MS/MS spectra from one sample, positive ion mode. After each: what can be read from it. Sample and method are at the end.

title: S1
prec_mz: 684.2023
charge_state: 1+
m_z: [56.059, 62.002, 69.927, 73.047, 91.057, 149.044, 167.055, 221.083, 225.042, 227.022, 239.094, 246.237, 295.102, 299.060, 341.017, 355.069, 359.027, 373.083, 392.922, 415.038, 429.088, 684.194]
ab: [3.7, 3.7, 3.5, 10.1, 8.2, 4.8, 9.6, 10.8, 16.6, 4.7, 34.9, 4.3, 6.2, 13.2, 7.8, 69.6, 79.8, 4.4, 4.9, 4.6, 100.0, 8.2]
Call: Reads as siloxane background ion.

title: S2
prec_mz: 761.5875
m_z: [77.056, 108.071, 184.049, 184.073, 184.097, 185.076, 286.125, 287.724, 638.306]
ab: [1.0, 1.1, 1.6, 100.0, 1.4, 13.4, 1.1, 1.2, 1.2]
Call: Probably PC 34:1, C42H82NO8P, as [M+H]+. The selected precursor is its M+1 isotope peak.

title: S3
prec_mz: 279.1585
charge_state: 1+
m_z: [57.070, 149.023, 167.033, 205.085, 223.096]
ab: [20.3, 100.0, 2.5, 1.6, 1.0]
ion: ["C4H9+", "C8H5O3+ loss of C8H18O", null, null, null]
Call: [M+H]+ of C16H22O4; a weak lead is Dibutyl phthalate, CCCCOC(=O)c1ccccc1C(=O)OCCCC or something close to it. Class: Benzene and substituted derivatives.
Candidates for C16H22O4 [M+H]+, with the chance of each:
Dibutyl phthalate, CCCCOC(=O)c1ccccc1C(=O)OCCCC: 55%
Diisobutyl phthalate, CC(C)COC(=O)c1ccccc1C(=O)OCC(C)C: 11%
none of these: 34%

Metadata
Organism: Homo sapiens
Acquired on: Thermo Q Exactive Orbitrap
Preparation in this study: Monophasic extraction of cell plates with butanol-methanol 1:1; reversed-phase Acquity CSH C18 (100 x 2.1 mm, 1.7 um) on Q Exactive Orbitrap, positive mode.
Sample: strain: CWR22res; material: prostate cancer cells; extract: butanol-methanol 1:1; genotype: empty vector control; condition: CWR22res_EV
Study: THEM6-mediated lipid remodelling sustains stress resistance in cancer (Part 3)
Accession: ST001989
